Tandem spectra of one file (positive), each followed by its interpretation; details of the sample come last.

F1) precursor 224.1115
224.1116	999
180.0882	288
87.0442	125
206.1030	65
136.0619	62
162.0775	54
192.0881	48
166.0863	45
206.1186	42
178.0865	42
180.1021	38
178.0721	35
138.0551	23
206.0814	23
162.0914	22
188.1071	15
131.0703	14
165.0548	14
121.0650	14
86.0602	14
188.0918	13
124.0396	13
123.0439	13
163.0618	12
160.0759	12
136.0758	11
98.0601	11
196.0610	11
Low-mass fragments fit 131.0703 C6H11O3+, 87.0442 C4H7O2+. No formula scored well. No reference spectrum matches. RT = 0.4 min

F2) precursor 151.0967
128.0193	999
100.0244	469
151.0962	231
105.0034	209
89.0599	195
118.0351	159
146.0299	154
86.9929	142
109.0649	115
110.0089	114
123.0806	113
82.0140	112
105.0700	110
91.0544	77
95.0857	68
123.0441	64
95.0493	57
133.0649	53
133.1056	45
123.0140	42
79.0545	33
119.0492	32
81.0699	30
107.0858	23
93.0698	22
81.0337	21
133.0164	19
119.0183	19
Ion formula C6H15O4+; adduct and structure open. Much of the strong signal is not assigned to this ion. RT = 0.4 min

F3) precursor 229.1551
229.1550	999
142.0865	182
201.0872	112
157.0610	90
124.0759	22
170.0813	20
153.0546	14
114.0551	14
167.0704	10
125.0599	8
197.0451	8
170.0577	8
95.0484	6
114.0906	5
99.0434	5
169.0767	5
Tentative composition C11H21N2O3+. RT = 0.5 min.
Assigned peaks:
  229.1550 = precursor
  170.0813 = C8H12NO3+ loss of C3H9N
  157.0610 = C6H9N2O3+ loss of C5H12
  142.0865 = C7H12NO2+ loss of C4H9NO
  125.0599 = C7H9O2+
  124.0759 = C7H10NO+
  114.0551 = C5H8NO2+

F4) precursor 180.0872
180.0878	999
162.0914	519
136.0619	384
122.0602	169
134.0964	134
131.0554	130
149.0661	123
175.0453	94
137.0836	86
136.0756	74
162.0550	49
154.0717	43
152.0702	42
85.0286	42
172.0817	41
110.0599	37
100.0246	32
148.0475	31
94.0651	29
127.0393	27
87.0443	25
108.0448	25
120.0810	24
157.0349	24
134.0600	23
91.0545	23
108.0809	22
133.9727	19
Ion formula C6H14NO5+; adduct and structure open. A better scan would help confirm this. RT = 0.5 min

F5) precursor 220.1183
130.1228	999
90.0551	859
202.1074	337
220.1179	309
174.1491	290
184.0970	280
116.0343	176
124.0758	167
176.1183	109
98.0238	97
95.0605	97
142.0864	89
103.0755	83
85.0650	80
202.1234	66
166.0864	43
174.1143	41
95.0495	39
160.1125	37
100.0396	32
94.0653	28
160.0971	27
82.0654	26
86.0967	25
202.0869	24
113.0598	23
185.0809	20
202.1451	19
Likely pantothenic acid, CC(C)(CO)C(O)C(=O)NCCC(=O)O or a close isomer (C9H17NO5, [M+H]+). RT = 0.6 min.
Assigned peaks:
  220.1179 = precursor
  202.1074 = C9H16NO4+ loss of H2O
  184.0970 = C9H14NO3+ loss of 2 H2O
  166.0864 = C9H12NO2+ loss of 3 H2O
  142.0864 = C7H12NO2+ loss of C2H6O3
  130.1228 = C7H16NO+ loss of C2H2O4
  124.0758 = C7H10NO+ loss of C2H8O4
  116.0343 = C4H6NO3+
  103.0755 = C5H11O2+
  98.0238 = C4H4NO2+
  90.0551 = C3H8NO2+
  85.0650 = C5H9O+
Possible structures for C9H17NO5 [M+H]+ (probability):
  0.49 pantothenic acid, CC(C)(CO)C(O)C(=O)NCCC(=O)O
  0.51 not listed

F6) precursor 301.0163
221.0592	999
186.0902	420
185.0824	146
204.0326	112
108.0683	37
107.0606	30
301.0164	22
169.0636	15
Neutral losses: SO3 to 221.0592. Tentative formulas, best first: C10H10ClN4O3S+ (score 0.38, explains 96%). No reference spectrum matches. RT = 0.6 min

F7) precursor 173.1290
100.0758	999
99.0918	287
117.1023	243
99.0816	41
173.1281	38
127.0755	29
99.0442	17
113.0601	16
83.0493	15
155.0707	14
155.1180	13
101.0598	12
Tentatively N-[2-(propanoylamino)ethyl]propanamide, CCC(=O)NCCNC(=O)CC (C8H16N2O2, [M+H]+). Likely class: Carboxylic acids and derivatives. RT = 0.6 min.
Assigned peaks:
  173.1281 = precursor
  117.1023 = C5H13N2O+ loss of C3H4O
  100.0758 = C5H10NO+ loss of C3H7NO
  99.0918 = C5H11N2+ loss of C3H6O2
  99.0816 = C6H11O+ loss of C2H6N2O
Possible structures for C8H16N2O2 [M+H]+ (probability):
  0.53 N-[2-(propanoylamino)ethyl]propanamide, CCC(=O)NCCNC(=O)CC
  0.47 not listed

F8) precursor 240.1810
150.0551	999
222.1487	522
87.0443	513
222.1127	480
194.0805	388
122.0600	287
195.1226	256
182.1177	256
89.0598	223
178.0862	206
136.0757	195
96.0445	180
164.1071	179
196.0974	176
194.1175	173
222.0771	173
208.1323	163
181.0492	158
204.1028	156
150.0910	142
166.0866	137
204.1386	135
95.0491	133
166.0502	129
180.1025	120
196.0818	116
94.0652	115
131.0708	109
Ion formula C10H26NO5+; adduct and structure open. A better scan would help confirm this. RT = 0.6 min

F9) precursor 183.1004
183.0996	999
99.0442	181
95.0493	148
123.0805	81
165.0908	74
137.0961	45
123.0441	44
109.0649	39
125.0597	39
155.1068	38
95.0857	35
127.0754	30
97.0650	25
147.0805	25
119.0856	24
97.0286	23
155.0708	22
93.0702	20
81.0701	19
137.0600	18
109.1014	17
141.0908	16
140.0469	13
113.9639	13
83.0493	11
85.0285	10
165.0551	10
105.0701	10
Neutral losses: H2O to 165.0908. Low-mass fragments fit 155.1068 C9H15O2+, 155.0708 C8H11O3+, 141.0908 C8H13O2+, 137.0961 C9H13O+, 127.0754 C7H11O2+, 125.0597 C7H9O2+, 123.0805 C8H11O+, 123.0441 C7H7O2+, 119.0856 C9H11+, 109.1014 C8H13+, 109.0649 C7H9O+, 105.0701 C8H9+, 99.0442 C5H7O2+, 97.0650 C6H9O+, 97.0286 C5H5O2+, 95.0857 C7H11+, 95.0493 C6H7O+, 93.0702 C7H9+, 85.0285 C4H5O2+, 83.0493 C5H7O+, 81.0701 C6H9+. No formula scored well. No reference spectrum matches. RT = 0.8 min

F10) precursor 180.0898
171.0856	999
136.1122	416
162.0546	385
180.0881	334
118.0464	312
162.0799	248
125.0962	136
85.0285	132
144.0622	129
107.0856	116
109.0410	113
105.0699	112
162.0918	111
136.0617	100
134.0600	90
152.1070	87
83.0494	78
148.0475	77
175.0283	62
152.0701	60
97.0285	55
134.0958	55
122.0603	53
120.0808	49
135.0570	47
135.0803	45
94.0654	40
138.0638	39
Neutral losses: H2O to 162.0799. Low-mass fragments fit 136.0617 C5H6N5+, 122.0603 C7H8NO+, 107.0856 C8H11+, 105.0699 C8H9+. No formula scored well. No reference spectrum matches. RT = 0.8 min

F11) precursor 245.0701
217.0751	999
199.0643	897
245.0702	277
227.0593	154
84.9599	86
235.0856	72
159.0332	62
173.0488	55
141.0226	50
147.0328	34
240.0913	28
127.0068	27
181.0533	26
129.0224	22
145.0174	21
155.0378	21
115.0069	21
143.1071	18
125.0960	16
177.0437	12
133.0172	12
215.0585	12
Reads as metal adduct ion. RT = 0.9 min

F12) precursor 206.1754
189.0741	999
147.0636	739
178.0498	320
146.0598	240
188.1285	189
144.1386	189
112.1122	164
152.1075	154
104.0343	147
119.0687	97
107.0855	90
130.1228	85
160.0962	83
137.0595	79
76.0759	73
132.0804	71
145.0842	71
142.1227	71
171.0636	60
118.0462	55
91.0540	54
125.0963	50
Tentative composition C10H24NO3+. A better scan would help confirm this. Much of the strong signal is not assigned to this ion. RT = 0.9 min

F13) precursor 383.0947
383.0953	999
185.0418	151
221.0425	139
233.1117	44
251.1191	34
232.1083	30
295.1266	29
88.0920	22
Likely COc1cc(C(=O)OC2OC(CO)C(O)C(O)C2O)cc(O)c1OC or a close isomer (C15H20O10, [M+Na]+). RT = 0.9 min.
Assigned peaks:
  383.0953 = precursor
  232.1083 = C12H17NaO3+•
  221.0425 = C9H10NaO5+
  185.0418 = C6H10NaO5+
Possible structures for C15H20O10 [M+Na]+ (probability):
  0.09 Glucosyringic acid, COc1cc(C(=O)O)cc(OC)c1OC1OC(CO)C(O)C(O)C1O
  0.08 Benzoic acid + 1O, 2MeO, O-Hex, COc1cc(C(=O)OC2OC(CO)C(O)C(O)C2O)cc(OC)c1O
  0.04 COc1cc(C(=O)OC2OC(CO)C(O)C(O)C2O)cc(O)c1OC
  0.79 not listed

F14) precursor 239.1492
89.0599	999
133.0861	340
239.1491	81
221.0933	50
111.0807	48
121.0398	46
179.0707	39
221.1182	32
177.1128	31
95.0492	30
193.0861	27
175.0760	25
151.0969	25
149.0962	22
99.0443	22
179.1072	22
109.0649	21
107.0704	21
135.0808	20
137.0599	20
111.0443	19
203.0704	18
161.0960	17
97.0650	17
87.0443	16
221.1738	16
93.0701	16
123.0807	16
Likely pentaethylene glycol, OCCOCCOCCOCCOCCO (C10H22O6, [M+H]+). Likely class: Organooxygen compounds. RT = 1.0 min.
Assigned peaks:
  239.1491 = precursor
  133.0861 = C6H13O3+ from *CCOCCOCCO
  111.0807 = C7H11O+
  89.0599 = C4H9O2+ from *CCOCCO
Possible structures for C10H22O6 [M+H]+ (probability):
  0.86 pentaethylene glycol, OCCOCCOCCOCCOCCO
  0.14 not listed

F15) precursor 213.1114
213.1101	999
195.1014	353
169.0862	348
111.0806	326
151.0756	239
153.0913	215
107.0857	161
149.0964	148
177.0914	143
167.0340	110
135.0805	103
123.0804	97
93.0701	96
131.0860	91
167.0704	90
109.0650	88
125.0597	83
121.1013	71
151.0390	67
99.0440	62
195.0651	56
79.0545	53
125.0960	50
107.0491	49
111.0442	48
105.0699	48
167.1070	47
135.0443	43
Neutral losses: H2O to 195.1014, C2H6O to 167.0704, C2H4O2 to 153.0913. Low-mass fragments fit 149.0964 C10H13O+, 135.0805 C9H11O+, 125.0960 C8H13O+, 125.0597 C7H9O2+, 123.0804 C8H11O+, 121.1013 C9H13+, 111.0806 C7H11O+, 111.0442 C6H7O2+, 109.0650 C7H9O+, 107.0857 C8H11+, 107.0491 C7H7O+, 105.0699 C8H9+, 99.0440 C5H7O2+, 93.0701 C7H9+, 79.0545 C6H7+. No formula scored well. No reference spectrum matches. RT = 1.2 min

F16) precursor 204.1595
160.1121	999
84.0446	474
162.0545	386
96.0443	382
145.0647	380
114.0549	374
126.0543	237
Tentative composition C10H22NO3+. A better scan would help confirm this. RT = 1.3 min

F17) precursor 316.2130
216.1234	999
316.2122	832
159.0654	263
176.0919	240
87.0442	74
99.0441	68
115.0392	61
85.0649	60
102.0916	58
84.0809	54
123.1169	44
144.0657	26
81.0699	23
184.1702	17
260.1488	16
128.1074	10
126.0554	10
Tentatively COC(=O)CCC(=O)OCCN1C(C)(C)CC(O)CC1(C)C (C16H29NO5, [M+H]+). RT = 1.4 min.
Assigned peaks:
  316.2122 = precursor
  216.1234 = C10H18NO4+
  176.0919 = C7H14NO4+
  159.0654 = C7H11O4+
  123.1169 = C9H15+
  115.0392 = C5H7O3+
  102.0916 = C5H12NO+
  99.0441 = C5H7O2+
  87.0442 = C4H7O2+
  85.0649 = C5H9O+
  84.0809 = C5H10N+
Possible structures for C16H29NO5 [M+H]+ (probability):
  0.66 COC(=O)CCC(=O)OCCN1C(C)(C)CC(O)CC1(C)C
  0.06 C=C(CC(=O)OC)OOCCN1C(C)(C)CC(O)CC1(C)C
  0.03 COC(=O)CCC(=O)OCCN1C(C)(C)CCC(O)C1(C)C
  0.25 not listed

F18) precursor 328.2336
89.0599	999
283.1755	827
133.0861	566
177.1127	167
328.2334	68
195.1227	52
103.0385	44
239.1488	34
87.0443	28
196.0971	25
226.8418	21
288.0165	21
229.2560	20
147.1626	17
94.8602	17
Tentatively CCOCCOCCOCCOCCOCCOCCO (C14H30O7, [M+NH4]+). Likely class: Organooxygen compounds. RT = 1.7 min.
Assigned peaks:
  328.2334 = precursor
  283.1755 = C12H27O7+ loss of C2H7N
  195.1227 = C8H19O5+
  177.1127 = C8H17O4+
  133.0861 = C6H13O3+
  103.0385 = C4H7O3+
  89.0599 = C4H9O2+
Possible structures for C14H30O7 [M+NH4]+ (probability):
  0.63 CCOCCOCCOCCOCCOCCOCCO
  0.37 not listed

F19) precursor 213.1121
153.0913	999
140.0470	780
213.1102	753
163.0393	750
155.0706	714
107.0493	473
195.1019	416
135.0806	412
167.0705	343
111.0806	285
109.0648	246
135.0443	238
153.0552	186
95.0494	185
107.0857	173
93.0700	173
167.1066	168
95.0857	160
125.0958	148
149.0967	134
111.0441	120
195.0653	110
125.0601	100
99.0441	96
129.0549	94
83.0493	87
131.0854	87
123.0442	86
Neutral losses: H2O to 195.1019, CH2O2 to 167.1066, C2H6O to 167.0705, C2H4O2 to 153.0913. Low-mass fragments fit 155.0706 C8H11O3+, 153.0552 C8H9O3+, 149.0967 C10H13O+, 135.0806 C9H11O+, 129.0549 C6H9O3+, 125.0601 C7H9O2+, 123.0442 C7H7O2+, 111.0806 C7H11O+, 111.0441 C6H7O2+, 109.0648 C7H9O+, 107.0857 C8H11+, 107.0493 C7H7O+, 99.0441 C5H7O2+, 95.0857 C7H11+, 95.0494 C6H7O+, 93.0700 C7H9+, 83.0493 C5H7O+. No formula scored well. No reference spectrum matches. RT = 1.7 min

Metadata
Species named by the depositors: Homo sapiens
Acquired on: Q Exactive
Preparation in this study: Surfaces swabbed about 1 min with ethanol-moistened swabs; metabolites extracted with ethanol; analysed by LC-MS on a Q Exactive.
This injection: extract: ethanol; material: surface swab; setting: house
Data set: Homechem LCMS data
